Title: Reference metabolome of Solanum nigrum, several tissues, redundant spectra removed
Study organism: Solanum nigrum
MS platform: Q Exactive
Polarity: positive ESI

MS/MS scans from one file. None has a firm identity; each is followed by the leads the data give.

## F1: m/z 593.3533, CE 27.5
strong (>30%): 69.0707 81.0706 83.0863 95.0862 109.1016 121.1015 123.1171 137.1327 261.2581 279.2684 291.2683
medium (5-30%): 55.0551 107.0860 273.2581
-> Tentative composition C29H53O12+. (p = 0.78).
Peak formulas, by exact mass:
55.0551 C4H7+
69.0707 C5H9+
81.0706 C6H9+
83.0863 C6H11+
95.0862 C7H11+
107.0860 C8H11+
109.1016 C8H13+
121.1015 C9H13+
123.1171 C9H15+
137.1327 C10H17+
261.2581 C19H33+
273.2581 C20H33+
279.2684 C19H35O+
291.2683 C20H35O+

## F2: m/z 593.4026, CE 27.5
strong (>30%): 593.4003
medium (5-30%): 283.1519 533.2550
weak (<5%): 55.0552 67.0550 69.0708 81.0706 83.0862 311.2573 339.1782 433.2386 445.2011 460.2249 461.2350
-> Small ions: 83.0862 C6H11+, 81.0706 C6H9+.

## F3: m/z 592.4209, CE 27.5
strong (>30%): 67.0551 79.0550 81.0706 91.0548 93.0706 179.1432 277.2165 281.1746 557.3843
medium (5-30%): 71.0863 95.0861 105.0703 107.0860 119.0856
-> Tentative composition C34H58NO7+.
Peak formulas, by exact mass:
67.0551 C5H7+
71.0863 C5H11+
79.0550 C6H7+
81.0706 C6H9+
91.0548 C7H7+
93.0706 C7H9+
95.0861 C7H11+
105.0703 C8H9+
107.0860 C8H11+
119.0856 C9H11+
179.1432 C12H19O+
277.2165 C18H29O2+
281.1746 C16H25O4+
557.3843 C34H53O6+ (H2O + NH3 lost)

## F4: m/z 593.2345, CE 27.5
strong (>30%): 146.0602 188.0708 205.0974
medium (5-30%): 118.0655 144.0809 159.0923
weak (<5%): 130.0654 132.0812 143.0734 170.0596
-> Small ions: 159.0923 C10H11N2+, 144.0809 C10H10N+, 118.0655 C8H8N+. Ranked ion formulas (unconfirmed): C28H37N2O12+ (85% of fragment height).

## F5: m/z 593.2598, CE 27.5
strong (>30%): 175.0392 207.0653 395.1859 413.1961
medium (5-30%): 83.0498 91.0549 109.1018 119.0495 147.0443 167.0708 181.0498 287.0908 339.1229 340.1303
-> Likely formula C30H40O12 ([M+H]+, ion C30H41O12+). (p = 0.84).
Peak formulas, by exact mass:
83.0498 C5H7O+
91.0549 C7H7+
109.1018 C8H13+
119.0495 C8H7O+
147.0443 C9H7O2+
167.0708 C9H11O3+
175.0392 C10H7O3+
181.0498 C9H9O4+
207.0653 C11H11O4+
339.1229 C20H19O5+
395.1859 C24H27O5+
413.1961 C24H29O6+

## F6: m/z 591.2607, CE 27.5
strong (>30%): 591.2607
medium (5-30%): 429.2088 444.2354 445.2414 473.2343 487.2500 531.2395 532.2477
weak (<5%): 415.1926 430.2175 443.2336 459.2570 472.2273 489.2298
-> Tentative composition C35H35N4O5+. (p = 0.56).
Peak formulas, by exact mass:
429.2088 C29H25N4+
430.2175 C31H28NO+
443.2336 C28H31N2O3+
489.2298 C31H29N4O2+
531.2395 C33H31N4O3+ (C2H4O2 lost)
532.2477 C33H32N4O3+•
591.2607 C35H35N4O5+ precursor
Chance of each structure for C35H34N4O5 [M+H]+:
C=CC1=C(C)C2=NC1=CC1=NC(=Cc3[nH]c(c(=C(O)CC(=O)OC)c3C)=CC3=NC(=C2)C(C)=C3CCC(=O)O)C(C=C)=C1C, p=7%
C=Cc1c(C)c2cc3nc(c4c5nc(cc6[nH]c(cc1[nH]2)c(C)c6CC)C(C)=C5C(=O)OC(=O)C4)C1(CC1CC(=O)O)C3C, p=5%
none of these, p=88%

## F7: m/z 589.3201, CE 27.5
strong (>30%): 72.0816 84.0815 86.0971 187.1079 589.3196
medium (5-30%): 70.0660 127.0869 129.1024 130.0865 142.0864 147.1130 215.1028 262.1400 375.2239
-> Likely formula C25H44N6O10 ([M+H]+, ion C25H45N6O10+). (p = 0.75).
Peak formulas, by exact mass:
70.0660 C4H8N+
72.0816 C4H10N+
84.0815 C5H10N+
86.0971 C5H12N+
127.0869 C6H11N2O+
129.1024 C6H13N2O+
130.0865 C6H12NO2+
142.0864 C7H12NO2+
147.1130 C6H15N2O2+
187.1079 C8H15N2O3+
215.1028 C9H15N2O4+
262.1400 C10H20N3O5+
375.2239 C16H31N4O6+
589.3196 C25H45N6O10+ precursor
Chance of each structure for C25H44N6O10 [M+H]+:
CC(C)CC(NC(=O)C(N)CC(=O)O)C(=O)NC(C(=O)NC(CC(=O)O)C(=O)NC(CCCCN)C(=O)O)C(C)C, p=16%
CCC(C)C(NC(=O)C(N)C(C)C)C(=O)NC(CC(=O)O)C(=O)NC(CC(=O)O)C(=O)NC(CCCCN)C(=O)O, p=8%
CCC(C)C(NC(=O)C(CC(=O)O)NC(=O)C(CC(=O)O)NC(=O)C(N)C(C)C)C(=O)NC(CCCCN)C(=O)O (in silico), p=5%
CC(C)CC(N)C(=O)NC(C(=O)NC(CCCCN)C(=O)NC(CC(=O)O)C(=O)NC(CC(=O)O)C(=O)O)C(C)C, p=4%
none of these, p=67%

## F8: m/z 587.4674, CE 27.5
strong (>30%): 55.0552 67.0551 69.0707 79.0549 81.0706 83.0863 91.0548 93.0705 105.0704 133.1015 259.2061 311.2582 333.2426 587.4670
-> Tentative composition C37H63O5+.
Peak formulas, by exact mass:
55.0552 C4H7+
67.0551 C5H7+
69.0707 C5H9+
79.0549 C6H7+
81.0706 C6H9+
83.0863 C6H11+
91.0548 C7H7+
93.0705 C7H9+
105.0704 C8H9+
133.1015 C10H13+
259.2061 C18H27O+
311.2582 C19H35O3+
333.2426 C21H33O3+
587.4670 C37H63O5+ precursor

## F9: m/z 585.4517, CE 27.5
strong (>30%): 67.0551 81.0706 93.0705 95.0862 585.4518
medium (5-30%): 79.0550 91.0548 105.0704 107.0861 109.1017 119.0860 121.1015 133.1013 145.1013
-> Tentative composition C37H61O5+.
Peak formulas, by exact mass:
67.0551 C5H7+
79.0550 C6H7+
81.0706 C6H9+
91.0548 C7H7+
93.0705 C7H9+
95.0862 C7H11+
105.0704 C8H9+
107.0861 C8H11+
109.1017 C8H13+
119.0860 C9H11+
121.1015 C9H13+
133.1013 C10H13+
145.1013 C11H13+
585.4518 C37H61O5+ precursor

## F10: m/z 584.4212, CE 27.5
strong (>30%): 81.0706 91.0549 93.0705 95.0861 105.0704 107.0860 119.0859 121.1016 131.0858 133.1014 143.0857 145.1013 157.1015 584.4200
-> Small ions: 157.1015 C12H13+, 145.1013 C11H13+, 143.0857 C11H11+, 133.1014 C10H13+, 131.0858 C10H11+, 121.1016 C9H13+, 119.0859 C9H11+, 107.0860 C8H11+, 105.0704 C8H9+, 95.0861 C7H11+, 93.0705 C7H9+, 91.0549 C7H7+, 81.0706 C6H9+. Often a marker: 91.0549 (benzyl or tropylium); isomers are possible. Ranked ion formulas (unconfirmed): C38H54N3O2+ (89% of fragment height).

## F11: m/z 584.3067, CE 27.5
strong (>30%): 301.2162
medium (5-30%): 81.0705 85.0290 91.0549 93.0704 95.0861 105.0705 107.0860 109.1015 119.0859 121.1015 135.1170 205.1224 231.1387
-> [M+NH4]+ of C29H42O11; probably C=C1CCC2C(C)(COC3OC(COC(=O)CC(=O)O)C(O)C(O)C3O)CCCC2(C)C1CCC1=CCOC1=O or a near isomer. Likely class: Prenol lipids. (p = 0.80).
Peak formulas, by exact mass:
81.0705 C6H9+
85.0290 C4H5O2+
91.0549 C7H7+
93.0704 C7H9+
95.0861 C7H11+
105.0705 C8H9+
107.0860 C8H11+
109.1015 C8H13+
119.0859 C9H11+
121.1015 C9H13+
135.1170 C10H15+
205.1224 C13H17O2+
231.1387 C15H19O2+
301.2162 C20H29O2+
Chance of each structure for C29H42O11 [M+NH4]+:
C=C1CCC2C(C)(COC3OC(COC(=O)CC(=O)O)C(O)C(O)C3O)CCCC2(C)C1CCC1=CCOC1=O, p=18%
none of these, p=82%

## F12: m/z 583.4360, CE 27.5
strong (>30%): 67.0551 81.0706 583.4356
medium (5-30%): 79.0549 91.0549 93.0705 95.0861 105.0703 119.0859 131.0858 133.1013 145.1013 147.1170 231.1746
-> Tentative composition C37H59O5+.
Peak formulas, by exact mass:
67.0551 C5H7+
79.0549 C6H7+
81.0706 C6H9+
91.0549 C7H7+
93.0705 C7H9+
95.0861 C7H11+
105.0703 C8H9+
119.0859 C9H11+
131.0858 C10H11+
133.1013 C10H13+
145.1013 C11H13+
147.1170 C11H15+
231.1746 C16H23O+
583.4356 C37H59O5+ precursor

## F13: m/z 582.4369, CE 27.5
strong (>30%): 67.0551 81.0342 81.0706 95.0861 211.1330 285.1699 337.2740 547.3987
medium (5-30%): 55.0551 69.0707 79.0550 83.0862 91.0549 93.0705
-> The ion is C33H60NO7+. (p = 0.99).
Peak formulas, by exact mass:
55.0551 C4H7+
67.0551 C5H7+
69.0707 C5H9+
79.0550 C6H7+
81.0342 C5H5O+
81.0706 C6H9+
83.0862 C6H11+
91.0549 C7H7+
93.0705 C7H9+
95.0861 C7H11+
211.1330 C12H19O3+
285.1699 C15H25O5+
337.2740 C21H37O3+

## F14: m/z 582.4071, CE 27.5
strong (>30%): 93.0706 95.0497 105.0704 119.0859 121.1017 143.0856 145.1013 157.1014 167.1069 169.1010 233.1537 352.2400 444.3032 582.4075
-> Small ions: 157.1014 C12H13+, 145.1013 C11H13+, 143.0856 C11H11+, 121.1017 C9H13+, 119.0859 C9H11+, 105.0704 C8H9+, 95.0497 C6H7O+, 93.0706 C7H9+.

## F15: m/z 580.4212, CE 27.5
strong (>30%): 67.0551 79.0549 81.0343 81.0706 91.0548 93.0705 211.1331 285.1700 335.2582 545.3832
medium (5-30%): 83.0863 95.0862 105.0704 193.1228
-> Likely formula C33H54O7 ([M+NH4]+, ion C33H58NO7+). (p = 0.99).
Peak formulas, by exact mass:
67.0551 C5H7+
79.0549 C6H7+
81.0343 C5H5O+
81.0706 C6H9+
83.0863 C6H11+
91.0548 C7H7+
93.0705 C7H9+
95.0862 C7H11+
105.0704 C8H9+
193.1228 C12H17O2+
211.1331 C12H19O3+
285.1700 C15H25O5+
335.2582 C21H35O3+

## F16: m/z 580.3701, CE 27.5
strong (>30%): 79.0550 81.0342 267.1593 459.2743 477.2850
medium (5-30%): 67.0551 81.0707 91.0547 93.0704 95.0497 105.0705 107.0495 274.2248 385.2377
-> Small ions: 107.0495 C7H7O+, 105.0705 C8H9+, 95.0497 C6H7O+, 93.0704 C7H9+, 91.0547 C7H7+, 81.0342 C5H5O+, 79.0550 C6H7+. Often a marker: 91.0547 (benzyl or tropylium); isomers are possible.

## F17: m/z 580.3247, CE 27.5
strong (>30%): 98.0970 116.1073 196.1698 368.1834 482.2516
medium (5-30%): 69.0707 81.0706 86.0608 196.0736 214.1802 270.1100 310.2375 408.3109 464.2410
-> Ranked ion formulas (unconfirmed): C27H51NO10P+ (87% of fragment height). If right, neutral C27H50NO10P, [M+H]+. If C27H51NO10P+: fragment formulas: 482.2516 C21H41NO9P+, 464.2410 C21H39NO8P+, 408.3109 C24H42NO4+, 368.1834 C15H31NO7P+, 310.2375 C18H32NO3+, 270.1100 C9H21NO6P+, 214.1802 C12H24NO2+, 196.1698 C12H22NO+, 196.0736 C6H15NO4P+, 116.1073 C6H14NO+, 98.0970 C6H12N+, 86.0608 C4H8NO+, 81.0706 C6H9+, 69.0707 C5H9+.

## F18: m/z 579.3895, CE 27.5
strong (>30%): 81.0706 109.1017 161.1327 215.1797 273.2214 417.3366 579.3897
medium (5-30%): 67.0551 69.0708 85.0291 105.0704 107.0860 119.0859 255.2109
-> Tentative composition C33H55O8+. This spectrum alone may not be enough to confirm it. (p = 0.66).
Peak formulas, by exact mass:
67.0551 C5H7+
69.0708 C5H9+
81.0706 C6H9+
85.0291 C4H5O2+
105.0704 C8H9+
107.0860 C8H11+
109.1017 C8H13+
119.0859 C9H11+
161.1327 C12H17+
215.1797 C16H23+
255.2109 C19H27+
273.2214 C19H29O+
417.3366 C27H45O3+
579.3897 C33H55O8+ precursor
Chance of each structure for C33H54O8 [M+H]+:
Timosaponin a1, CC1CCC2(OC1)OC1CC3C4CCC5CC(OC6OC(CO)C(O)C(O)C6O)CCC5(C)C4CCC3(C)C1C2C, p=15%
none of these, p=85%

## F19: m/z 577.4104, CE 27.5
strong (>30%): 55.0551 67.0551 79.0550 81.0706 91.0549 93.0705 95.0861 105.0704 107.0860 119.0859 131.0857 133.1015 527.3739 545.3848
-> Likely formula C34H56O7 ([M+H]+, ion C34H57O7+). (p = 0.76).
Peak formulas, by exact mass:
55.0551 C4H7+
67.0551 C5H7+
79.0550 C6H7+
81.0706 C6H9+
91.0549 C7H7+
93.0705 C7H9+
95.0861 C7H11+
105.0704 C8H9+
107.0860 C8H11+
119.0859 C9H11+
131.0857 C10H11+
133.1015 C10H13+
527.3739 C33H51O5+ (CH6O2 lost)
545.3848 C33H53O6+ (CH4O lost)

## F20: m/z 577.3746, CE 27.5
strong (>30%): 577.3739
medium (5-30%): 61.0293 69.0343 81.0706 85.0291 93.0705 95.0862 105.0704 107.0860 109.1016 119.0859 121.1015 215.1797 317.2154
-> Tentative composition C33H53O8+. This spectrum alone may not be enough to confirm it. (p = 0.66).
Peak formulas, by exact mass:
61.0293 C2H5O2+
69.0343 C4H5O+
81.0706 C6H9+
85.0291 C4H5O2+
93.0705 C7H9+
95.0862 C7H11+
105.0704 C8H9+
107.0860 C8H11+
109.1016 C8H13+
119.0859 C9H11+
121.1015 C9H13+
215.1797 C16H23+
577.3739 C33H53O8+ precursor

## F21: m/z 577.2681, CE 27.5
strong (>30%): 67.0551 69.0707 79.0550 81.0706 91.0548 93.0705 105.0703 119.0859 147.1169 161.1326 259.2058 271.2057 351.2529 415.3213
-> A weak lead: SQMG 18:4, C27H44O11S, [M+H]+. (p = 0.77).
Peak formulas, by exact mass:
67.0551 C5H7+
69.0707 C5H9+
79.0550 C6H7+
81.0706 C6H9+
91.0548 C7H7+
93.0705 C7H9+
105.0703 C8H9+
119.0859 C9H11+
147.1169 C11H15+
161.1326 C12H17+
259.2058 C18H27O+
271.2057 C19H27O+
351.2529 C21H35O4+

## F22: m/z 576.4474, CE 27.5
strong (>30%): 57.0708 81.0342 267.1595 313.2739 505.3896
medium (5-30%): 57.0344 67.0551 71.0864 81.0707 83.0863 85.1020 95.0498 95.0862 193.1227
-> Tentative composition C31H62NO8+.
Peak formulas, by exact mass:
57.0344 C3H5O+
57.0708 C4H9+
67.0551 C5H7+
71.0864 C5H11+
81.0342 C5H5O+
81.0707 C6H9+
83.0863 C6H11+
85.1020 C6H13+
95.0498 C6H7O+
95.0862 C7H11+
193.1227 C12H17O2+
267.1595 C15H23O4+
313.2739 C19H37O3+
505.3896 C31H53O5+ (H9NO3 lost)

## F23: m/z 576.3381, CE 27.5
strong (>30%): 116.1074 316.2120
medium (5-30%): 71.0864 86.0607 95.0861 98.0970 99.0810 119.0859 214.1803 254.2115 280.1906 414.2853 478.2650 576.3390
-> Tentative composition C28H50NO11+. (p = 0.81).
Peak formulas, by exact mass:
71.0864 C5H11+
86.0607 C4H8NO+
95.0861 C7H11+
98.0970 C6H12N+
99.0810 C6H11O+
116.1074 C6H14NO+
119.0859 C9H11+
214.1803 C12H24NO2+
254.2115 C15H28NO2+
280.1906 C16H26NO3+
316.2120 C16H30NO5+
414.2853 C22H40NO6+
478.2650 C22H40NO10+ (C6H10O lost)
576.3390 C28H50NO11+ precursor

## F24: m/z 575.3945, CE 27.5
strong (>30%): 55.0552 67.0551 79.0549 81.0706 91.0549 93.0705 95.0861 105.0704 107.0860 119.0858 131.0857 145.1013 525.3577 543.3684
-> Likely formula C34H54O7 ([M+H]+, ion C34H55O7+). (p = 0.76).
Peak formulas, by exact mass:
55.0552 C4H7+
67.0551 C5H7+
79.0549 C6H7+
81.0706 C6H9+
91.0549 C7H7+
93.0705 C7H9+
95.0861 C7H11+
105.0704 C8H9+
107.0860 C8H11+
119.0858 C9H11+
131.0857 C10H11+
145.1013 C11H13+
525.3577 C33H49O5+ (CH6O2 lost)
543.3684 C33H51O6+ (CH4O lost)

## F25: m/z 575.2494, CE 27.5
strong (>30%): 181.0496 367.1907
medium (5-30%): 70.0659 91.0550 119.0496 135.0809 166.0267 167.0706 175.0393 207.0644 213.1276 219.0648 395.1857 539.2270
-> Tentative composition C30H39O11+. (p = 0.78).
Peak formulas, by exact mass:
91.0550 C7H7+
119.0496 C8H7O+
135.0809 C9H11O+
167.0706 C9H11O3+
175.0393 C10H7O3+
181.0496 C9H9O4+
213.1276 C15H17O+
219.0648 C12H11O4+
367.1907 C23H27O4+
395.1857 C24H27O5+

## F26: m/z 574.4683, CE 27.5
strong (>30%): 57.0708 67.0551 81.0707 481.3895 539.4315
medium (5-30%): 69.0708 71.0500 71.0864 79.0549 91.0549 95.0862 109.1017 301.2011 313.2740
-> Tentative composition C32H64NO7+.
Peak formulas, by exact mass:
57.0708 C4H9+
67.0551 C5H7+
69.0708 C5H9+
71.0500 C4H7O+
71.0864 C5H11+
79.0549 C6H7+
81.0707 C6H9+
91.0549 C7H7+
95.0862 C7H11+
109.1017 C8H13+
301.2011 C16H29O5+
313.2740 C19H37O3+
481.3895 C29H53O5+ (C3H11NO2 lost)
539.4315 C32H59O6+ (H2O + NH3 lost)

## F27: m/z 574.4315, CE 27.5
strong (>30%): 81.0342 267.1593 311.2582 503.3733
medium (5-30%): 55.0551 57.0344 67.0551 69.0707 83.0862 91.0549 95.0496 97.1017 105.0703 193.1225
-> Tentative composition C31H60NO8+.
Peak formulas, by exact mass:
55.0551 C4H7+
57.0344 C3H5O+
67.0551 C5H7+
69.0707 C5H9+
81.0342 C5H5O+
83.0862 C6H11+
91.0549 C7H7+
95.0496 C6H7O+
97.1017 C7H13+
105.0703 C8H9+
193.1225 C12H17O2+
267.1593 C15H23O4+
311.2582 C19H35O3+
503.3733 C31H51O5+ (H9NO3 lost)

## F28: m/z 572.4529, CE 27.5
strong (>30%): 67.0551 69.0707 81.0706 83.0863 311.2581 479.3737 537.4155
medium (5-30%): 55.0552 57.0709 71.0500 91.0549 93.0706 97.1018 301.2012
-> Tentative composition C32H62NO7+.
Peak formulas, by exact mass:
55.0552 C4H7+
57.0709 C4H9+
67.0551 C5H7+
69.0707 C5H9+
71.0500 C4H7O+
81.0706 C6H9+
83.0863 C6H11+
91.0549 C7H7+
93.0706 C7H9+
97.1018 C7H13+
301.2012 C16H29O5+
311.2581 C19H35O3+
479.3737 C29H51O5+ (C3H11NO2 lost)
537.4155 C32H57O6+ (H2O + NH3 lost)

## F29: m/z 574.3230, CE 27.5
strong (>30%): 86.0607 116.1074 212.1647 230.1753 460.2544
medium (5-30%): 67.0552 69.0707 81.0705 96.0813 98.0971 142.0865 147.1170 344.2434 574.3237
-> Ranked ion formulas (unconfirmed): C28H48NO11+ (83% of fragment height). If C28H48NO11+: main product ions: 460.2544 C22H38NO9+, 344.2434 C18H34NO5+, 230.1753 C12H24NO3+, 212.1647 C12H22NO2+, 147.1170 C11H15+, 142.0865 C7H12NO2+, 116.1074 C6H14NO+, 98.0971 C6H12N+, 96.0813 C6H10N+, 86.0607 C4H8NO+, 81.0705 C6H9+, 69.0707 C5H9+, 67.0552 C5H7+.
